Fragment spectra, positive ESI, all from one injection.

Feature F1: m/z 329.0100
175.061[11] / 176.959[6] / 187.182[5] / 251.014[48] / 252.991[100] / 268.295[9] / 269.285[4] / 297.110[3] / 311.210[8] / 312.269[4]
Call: Candidate ion formulas, none certain: C12H10O9P+, score 0.21. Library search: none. RT = 436 s

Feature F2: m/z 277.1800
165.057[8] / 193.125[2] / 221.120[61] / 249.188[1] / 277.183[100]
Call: Best ion formula, uncertain: C17H25O3+. RT = 598 s.
Peak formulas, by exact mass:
277.183 precursor
221.120 C13H17O3+
165.057 C9H9O3+

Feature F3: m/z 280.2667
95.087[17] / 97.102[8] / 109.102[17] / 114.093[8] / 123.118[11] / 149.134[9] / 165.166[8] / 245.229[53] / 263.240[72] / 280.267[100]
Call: A weak lead: FA 18:2 amide, C18H33NO, [M+H]+. RT = 685 s.
Peak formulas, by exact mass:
280.267 precursor
263.240 C18H31O+
245.229 C18H29+
165.166 C12H21+
149.134 C11H17+
123.118 C9H15+
114.093 C6H12NO+
109.102 C8H13+
97.102 C7H13+
95.087 C7H11+

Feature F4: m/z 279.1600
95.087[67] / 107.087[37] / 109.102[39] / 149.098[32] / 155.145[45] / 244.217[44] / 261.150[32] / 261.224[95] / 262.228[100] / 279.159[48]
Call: C16H23O4+; most likely C16H22O4 as [M+H]+. No structure assigned. Class: Benzene and substituted derivatives. RT = 403 s.
Chance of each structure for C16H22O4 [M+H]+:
Dibutyl phthalate, CCCCOC(=O)c1ccccc1C(=O)OCCCC 14%
Diisobutyl phthalate, CC(C)COC(=O)c1ccccc1C(=O)OCC(C)C 11%
MEHP, CCCCC(CC)COC(=O)c1ccccc1C(=O)O 4%
Octyl hydrogen phthalate, CCCCCCCCOC(=O)c1ccccc1C(=O)O 3%
not listed 68%
Peak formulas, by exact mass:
279.159 precursor
261.150 C16H21O3+
155.145 C10H19O+
149.098 C10H13O+
109.102 C8H13+
107.087 C8H11+
95.087 C7H11+

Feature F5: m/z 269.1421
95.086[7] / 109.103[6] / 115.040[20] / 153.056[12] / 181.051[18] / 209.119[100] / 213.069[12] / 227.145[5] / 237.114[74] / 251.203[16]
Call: Neutral losses: CH4O to 237.114, C2H4O2 to 209.119. Low-mass fragments fit 109.103 C8H13+. Candidate ion formulas, none certain: C14H21O5+, score 0.46. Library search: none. RT = 564 s

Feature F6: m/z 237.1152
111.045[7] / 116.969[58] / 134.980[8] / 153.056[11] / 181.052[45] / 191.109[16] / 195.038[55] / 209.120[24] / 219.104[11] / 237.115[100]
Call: Composition C13H17O4+; not identified further. RT = 612 s

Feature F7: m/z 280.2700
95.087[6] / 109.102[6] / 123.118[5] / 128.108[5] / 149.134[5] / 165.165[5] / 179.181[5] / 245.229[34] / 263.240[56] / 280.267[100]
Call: No formula scored well. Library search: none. RT = 611 s

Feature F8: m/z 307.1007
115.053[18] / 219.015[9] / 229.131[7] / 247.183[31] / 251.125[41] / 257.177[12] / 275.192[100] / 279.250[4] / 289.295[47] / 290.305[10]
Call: Best ion formula, uncertain: C19H15O4+. A better scan would help confirm this. Much of the strong signal is not assigned to this ion. RT = 440 s

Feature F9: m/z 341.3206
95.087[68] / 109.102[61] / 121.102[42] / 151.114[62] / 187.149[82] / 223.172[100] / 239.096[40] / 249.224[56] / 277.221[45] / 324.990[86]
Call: Low-mass fragments fit 95.087 C7H11+. No formula scored well. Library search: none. RT = 665 s

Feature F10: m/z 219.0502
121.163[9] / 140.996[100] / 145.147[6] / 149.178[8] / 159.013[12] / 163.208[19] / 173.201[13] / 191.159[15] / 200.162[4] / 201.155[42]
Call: Best ion formula, uncertain: C12H11O2S+. A better scan would help confirm this. Much of the strong signal is not assigned to this ion. RT = 631 s

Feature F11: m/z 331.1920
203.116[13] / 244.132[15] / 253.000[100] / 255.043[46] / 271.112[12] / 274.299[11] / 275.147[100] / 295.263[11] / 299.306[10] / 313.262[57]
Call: Best ion formula, uncertain: C18H28NaO4+. Another ion of the same compound would help confirm this. Much of the strong signal is not assigned to this ion. RT = 662 s

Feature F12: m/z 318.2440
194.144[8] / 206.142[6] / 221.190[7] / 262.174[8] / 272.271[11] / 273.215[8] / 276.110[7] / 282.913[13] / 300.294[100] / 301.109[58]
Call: Best ion formula, uncertain: C18H33NNaO2+. Another ion of the same compound would help confirm this. RT = 605 s

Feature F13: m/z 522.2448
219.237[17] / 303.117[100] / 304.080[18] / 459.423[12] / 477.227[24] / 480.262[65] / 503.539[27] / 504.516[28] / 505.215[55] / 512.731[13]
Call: Neutral losses: CH3NO to 477.227. No formula scored well. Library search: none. RT = 498 s

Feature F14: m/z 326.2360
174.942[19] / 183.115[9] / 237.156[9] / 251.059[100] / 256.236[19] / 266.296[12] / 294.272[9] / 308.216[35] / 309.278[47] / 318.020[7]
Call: Best ion formula, uncertain: C18H32NO4+. A better scan would help confirm this. Much of the strong signal is not assigned to this ion. RT = 700 s

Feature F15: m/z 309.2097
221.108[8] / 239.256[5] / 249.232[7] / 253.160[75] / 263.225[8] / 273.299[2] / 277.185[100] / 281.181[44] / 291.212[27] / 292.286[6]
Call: Composition C18H29O4+; not identified further. A better scan would help confirm this. RT = 646 s

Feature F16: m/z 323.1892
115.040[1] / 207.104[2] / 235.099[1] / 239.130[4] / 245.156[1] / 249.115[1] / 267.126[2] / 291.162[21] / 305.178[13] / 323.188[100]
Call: Neutral losses: H2O to 305.178, CH4O to 291.162. Candidate ion formulas, none certain: C18H27O5+, score 0.87. The first would be C18H26O5 as [M+H]+. Assuming C18H27O5+: main product ions: 305.178 C18H25O4+, 291.162 C17H23O4+, 267.126 C14H19O5+, 249.115 C14H17O4+, 245.156 C16H21O2+, 239.130 C13H19O4+, 235.099 C13H15O4+, 207.104 C12H15O3+, 115.040 C5H7O3+. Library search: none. RT = 541 s

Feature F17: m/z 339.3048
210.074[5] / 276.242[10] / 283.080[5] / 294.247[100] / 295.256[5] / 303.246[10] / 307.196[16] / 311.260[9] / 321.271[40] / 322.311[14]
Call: Neutral losses: C2H7N to 294.247. Candidate ion formulas, none certain: C20H39N2O2+, score 0.16. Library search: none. RT = 634 s

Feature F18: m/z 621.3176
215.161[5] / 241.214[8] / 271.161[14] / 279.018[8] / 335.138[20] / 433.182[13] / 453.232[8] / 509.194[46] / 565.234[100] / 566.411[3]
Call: Composition C33H51O7P2+; not identified further. A better scan would help confirm this. Much of the strong signal is not assigned to this ion. RT = 589 s

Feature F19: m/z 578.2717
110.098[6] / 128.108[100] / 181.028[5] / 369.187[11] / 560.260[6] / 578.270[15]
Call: Candidate ion formulas, none certain: C33H41NO6P+, score 0.86; C35H36N3O5+, score 0.09. Assuming C33H41NO6P+: assigned ions: 560.260 C33H39NO5P+, 181.028 C5H10O5P+, 128.108 C7H14NO+, 110.098 C7H12N+. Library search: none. RT = 491 s

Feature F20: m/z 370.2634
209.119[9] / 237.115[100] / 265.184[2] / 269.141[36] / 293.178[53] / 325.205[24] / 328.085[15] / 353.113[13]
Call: Neutral losses: C2H7N to 325.205. Candidate ion formulas, none certain: C20H36NO5+, score 0.18. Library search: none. RT = 554 s

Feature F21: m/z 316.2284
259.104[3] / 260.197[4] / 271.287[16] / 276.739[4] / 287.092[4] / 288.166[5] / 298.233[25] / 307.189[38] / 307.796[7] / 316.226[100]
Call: Best ion formula, uncertain: C18H31NNaO2+. Another ion of the same compound would help confirm this. RT = 636 s

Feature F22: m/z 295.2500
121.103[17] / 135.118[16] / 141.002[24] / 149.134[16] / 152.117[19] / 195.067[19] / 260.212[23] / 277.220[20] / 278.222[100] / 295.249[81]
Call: Neutral losses: NH3 to 278.222, H2O + NH3 to 260.212. No formula scored well. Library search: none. RT = 681 s

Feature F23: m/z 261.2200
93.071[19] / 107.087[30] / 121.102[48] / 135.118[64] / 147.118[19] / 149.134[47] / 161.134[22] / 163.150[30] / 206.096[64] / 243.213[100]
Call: C18H29O+; most likely C18H28O as [M+H]+. No structure assigned. RT = 447 s.
Peak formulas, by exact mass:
243.213 C18H27+
163.150 C12H19+
161.134 C12H17+
149.134 C11H17+
147.118 C11H15+
135.118 C10H15+
121.102 C9H13+
107.087 C8H11+
93.071 C7H9+

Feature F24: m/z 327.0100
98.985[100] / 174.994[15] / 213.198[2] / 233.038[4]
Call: Best ion formula, uncertain: C9H19Cl3O4P+. RT = 456 s

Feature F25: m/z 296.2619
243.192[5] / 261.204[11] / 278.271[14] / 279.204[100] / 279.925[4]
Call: Best ion formula, uncertain: C18H34NO2+. Much of the strong signal is not assigned to this ion. RT = 659 s

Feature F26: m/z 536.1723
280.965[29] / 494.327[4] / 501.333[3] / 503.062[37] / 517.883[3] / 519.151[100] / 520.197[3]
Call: Likely siloxane background ion. A better scan would help confirm this. RT = 385 s

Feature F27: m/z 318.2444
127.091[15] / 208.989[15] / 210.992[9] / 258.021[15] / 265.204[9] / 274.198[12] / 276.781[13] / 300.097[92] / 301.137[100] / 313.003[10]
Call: Best ion formula, uncertain: C20H32NO2+. Much of the strong signal is not assigned to this ion. RT = 464 s

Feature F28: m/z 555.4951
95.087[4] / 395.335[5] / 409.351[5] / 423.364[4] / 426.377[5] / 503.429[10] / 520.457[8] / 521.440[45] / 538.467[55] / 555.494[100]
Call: Neutral losses: NH3 to 538.467, H2O + NH3 to 520.457. Candidate ion formulas, none certain: C36H63N2O2+, score 0.45. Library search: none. RT = 593 s

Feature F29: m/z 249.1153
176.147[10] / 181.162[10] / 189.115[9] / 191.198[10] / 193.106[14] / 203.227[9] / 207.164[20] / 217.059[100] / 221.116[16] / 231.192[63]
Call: Best ion formula, uncertain: C14H17O4+. A better scan would help confirm this. Much of the strong signal is not assigned to this ion. RT = 408 s

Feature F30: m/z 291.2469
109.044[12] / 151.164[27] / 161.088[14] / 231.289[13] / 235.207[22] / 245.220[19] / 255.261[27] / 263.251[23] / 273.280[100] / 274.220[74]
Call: Neutral losses: NH3 to 274.220, CO to 263.251. No formula scored well. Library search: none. RT = 391 s

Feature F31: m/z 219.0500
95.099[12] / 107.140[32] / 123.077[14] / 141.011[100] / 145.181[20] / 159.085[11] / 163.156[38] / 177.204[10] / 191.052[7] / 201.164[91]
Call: Composition C12H11O2S+; not identified further. A better scan would help confirm this. Much of the strong signal is not assigned to this ion. RT = 571 s

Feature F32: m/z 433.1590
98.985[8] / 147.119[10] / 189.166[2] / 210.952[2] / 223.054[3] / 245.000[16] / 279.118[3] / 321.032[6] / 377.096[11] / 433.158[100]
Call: Neutral losses: C4H8 to 377.096. Low-mass fragments fit 147.119 C11H15+. No formula scored well. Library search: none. RT = 537 s

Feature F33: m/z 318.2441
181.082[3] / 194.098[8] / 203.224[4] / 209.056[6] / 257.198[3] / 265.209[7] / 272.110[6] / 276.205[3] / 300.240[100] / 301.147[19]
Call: Composition C18H33NNaO2+; not identified further. Another ion of the same compound would help confirm this. RT = 670 s

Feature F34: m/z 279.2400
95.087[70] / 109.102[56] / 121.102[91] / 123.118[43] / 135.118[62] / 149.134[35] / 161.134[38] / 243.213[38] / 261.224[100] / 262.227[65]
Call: No formula scored well. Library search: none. RT = 622 s

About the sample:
Species: Mus musculus
Instrument: LTQ Orbitrap Velos
Study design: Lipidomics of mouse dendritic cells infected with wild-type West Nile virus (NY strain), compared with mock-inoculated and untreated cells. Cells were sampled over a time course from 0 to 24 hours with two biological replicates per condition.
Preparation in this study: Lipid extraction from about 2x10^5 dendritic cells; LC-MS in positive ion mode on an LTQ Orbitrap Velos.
Time: 8 h
Treatment: mock inoculum
Method: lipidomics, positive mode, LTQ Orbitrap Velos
Material: dendritic cells
Study: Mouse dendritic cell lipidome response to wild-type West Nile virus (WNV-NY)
